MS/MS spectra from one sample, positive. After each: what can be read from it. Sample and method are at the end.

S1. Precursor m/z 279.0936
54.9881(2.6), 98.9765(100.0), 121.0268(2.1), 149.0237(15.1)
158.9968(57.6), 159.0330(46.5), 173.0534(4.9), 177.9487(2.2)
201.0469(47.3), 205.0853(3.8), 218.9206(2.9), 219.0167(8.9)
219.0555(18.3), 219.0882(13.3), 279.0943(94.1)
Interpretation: Composition C18H16OP+; not identified further. Some main peaks are unassigned, so the spectrum may be mixed. It comes off at 1078 s.

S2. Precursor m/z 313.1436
91.0560(67.0), 121.0324(3.1), 142.0875(3.9), 149.0234(100.0) (C8H5O3+)
164.9192(4.2), 205.0896(28.0), 234.8832(6.4), 252.9505(3.0)
296.1550(2.4), 313.1437(73.3) (C19H21O4+ precursor)
Interpretation: [M+H]+ of C19H20O4; probably Benzyl butyl phthalate, CCCCOC(=O)c1ccccc1C(=O)OCc1ccccc1 or a near isomer. Class: Benzene and substituted derivatives. A better scan would help confirm this. (p = 0.79). It comes off at 1079 s.
Possible structures for C19H20O4 [M+H]+ (probability): Benzyl butyl phthalate, CCCCOC(=O)c1ccccc1C(=O)OCc1ccccc1: 0.79; other: 0.21

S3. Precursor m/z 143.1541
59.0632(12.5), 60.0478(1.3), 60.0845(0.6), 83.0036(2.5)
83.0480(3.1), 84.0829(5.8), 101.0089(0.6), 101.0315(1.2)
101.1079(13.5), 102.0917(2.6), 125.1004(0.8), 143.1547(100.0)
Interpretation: Tentative composition C8H19N2+. The call may need more than this one scan. It comes off at 1080 s.

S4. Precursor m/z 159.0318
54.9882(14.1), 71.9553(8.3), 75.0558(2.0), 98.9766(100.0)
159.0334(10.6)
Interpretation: Likely inorganic or metal-containing ion. (p = 0.80). It comes off at 1081 s.

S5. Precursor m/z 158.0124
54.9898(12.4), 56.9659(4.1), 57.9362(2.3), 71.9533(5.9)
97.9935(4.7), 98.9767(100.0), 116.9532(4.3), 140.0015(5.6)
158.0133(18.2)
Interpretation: Likely inorganic or metal-containing ion. (p = 0.80). It comes off at 1083 s.

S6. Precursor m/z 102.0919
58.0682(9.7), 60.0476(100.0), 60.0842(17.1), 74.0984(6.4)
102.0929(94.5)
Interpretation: Tentative composition C5H12NO+. It comes off at 1085 s.

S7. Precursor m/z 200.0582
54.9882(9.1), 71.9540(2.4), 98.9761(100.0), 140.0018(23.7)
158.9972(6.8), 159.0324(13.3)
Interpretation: Likely calcium adduct ion: CaC7H14NO3+. (p = 0.58). It comes off at 1086 s.

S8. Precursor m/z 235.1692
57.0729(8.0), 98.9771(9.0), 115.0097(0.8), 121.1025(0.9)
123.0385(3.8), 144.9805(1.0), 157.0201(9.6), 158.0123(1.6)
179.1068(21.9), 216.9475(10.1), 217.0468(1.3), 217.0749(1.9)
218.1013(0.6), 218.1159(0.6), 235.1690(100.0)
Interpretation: Tentatively 3,5-Ditert-butyl-4-hydroxybenzaldehyde, CC(C)(C)c1cc(C=O)cc(C(C)(C)C)c1O (C15H22O2, [M+H]+). It comes off at 1091 s.

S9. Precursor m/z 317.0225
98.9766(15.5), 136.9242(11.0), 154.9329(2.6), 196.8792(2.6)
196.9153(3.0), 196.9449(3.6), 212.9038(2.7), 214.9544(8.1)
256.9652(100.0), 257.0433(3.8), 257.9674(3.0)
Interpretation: Likely inorganic or metal-containing ion. (p = 0.80). It comes off at 1092 s.

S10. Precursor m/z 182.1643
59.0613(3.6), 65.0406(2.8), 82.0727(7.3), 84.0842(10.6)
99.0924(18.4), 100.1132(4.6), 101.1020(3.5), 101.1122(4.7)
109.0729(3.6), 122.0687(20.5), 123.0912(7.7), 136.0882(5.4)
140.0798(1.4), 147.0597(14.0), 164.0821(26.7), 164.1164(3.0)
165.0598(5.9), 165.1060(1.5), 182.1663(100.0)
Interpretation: Tentative composition C10H20N3+. A better scan would help confirm this. It comes off at 1093 s.

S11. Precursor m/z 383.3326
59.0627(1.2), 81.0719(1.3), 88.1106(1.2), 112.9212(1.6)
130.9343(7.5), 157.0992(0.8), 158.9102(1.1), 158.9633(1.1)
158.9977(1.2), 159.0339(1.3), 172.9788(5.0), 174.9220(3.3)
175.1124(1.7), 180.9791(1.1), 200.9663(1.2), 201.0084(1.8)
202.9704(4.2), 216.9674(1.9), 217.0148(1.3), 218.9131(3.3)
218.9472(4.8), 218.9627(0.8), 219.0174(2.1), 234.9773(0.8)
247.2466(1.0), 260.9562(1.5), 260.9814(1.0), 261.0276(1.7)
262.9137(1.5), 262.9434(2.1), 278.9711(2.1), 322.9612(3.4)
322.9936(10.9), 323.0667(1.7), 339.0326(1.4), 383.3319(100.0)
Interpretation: No confident formula. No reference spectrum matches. It comes off at 1094 s.

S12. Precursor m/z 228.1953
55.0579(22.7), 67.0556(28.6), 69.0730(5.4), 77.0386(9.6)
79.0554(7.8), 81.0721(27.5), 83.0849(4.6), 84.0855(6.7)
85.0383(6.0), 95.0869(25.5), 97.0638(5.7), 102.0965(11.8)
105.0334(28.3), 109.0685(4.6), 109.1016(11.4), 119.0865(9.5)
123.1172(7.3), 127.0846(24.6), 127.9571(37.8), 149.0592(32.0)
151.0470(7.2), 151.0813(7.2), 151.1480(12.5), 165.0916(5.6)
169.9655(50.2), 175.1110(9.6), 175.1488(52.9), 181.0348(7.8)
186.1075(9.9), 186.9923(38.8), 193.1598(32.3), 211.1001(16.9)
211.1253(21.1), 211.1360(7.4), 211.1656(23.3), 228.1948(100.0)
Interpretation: Tentative composition C13H26NO2+. It comes off at 1100 s.

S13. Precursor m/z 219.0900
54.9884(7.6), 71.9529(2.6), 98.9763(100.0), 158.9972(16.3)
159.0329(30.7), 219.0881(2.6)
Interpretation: Likely metal adduct ion. (p = 0.71). It comes off at 1101 s.

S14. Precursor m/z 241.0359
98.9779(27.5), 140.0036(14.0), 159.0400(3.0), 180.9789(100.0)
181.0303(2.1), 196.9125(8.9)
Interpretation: Likely metal adduct ion. (p = 0.53). It comes off at 1101 s.

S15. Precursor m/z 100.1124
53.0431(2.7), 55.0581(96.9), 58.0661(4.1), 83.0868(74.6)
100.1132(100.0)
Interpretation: Composition C6H14N+; not identified further. It comes off at 1105 s.

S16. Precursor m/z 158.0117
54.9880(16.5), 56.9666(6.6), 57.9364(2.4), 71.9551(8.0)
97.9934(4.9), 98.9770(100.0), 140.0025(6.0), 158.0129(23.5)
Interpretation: Likely inorganic or metal-containing ion. (p = 0.80). It comes off at 1109 s.

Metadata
Method: positive mode
Run type: standard
Material: lipid standards
Title: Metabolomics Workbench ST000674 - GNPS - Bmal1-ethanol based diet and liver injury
Tags: Metabolomics Workbench, ST000674, MS analysis
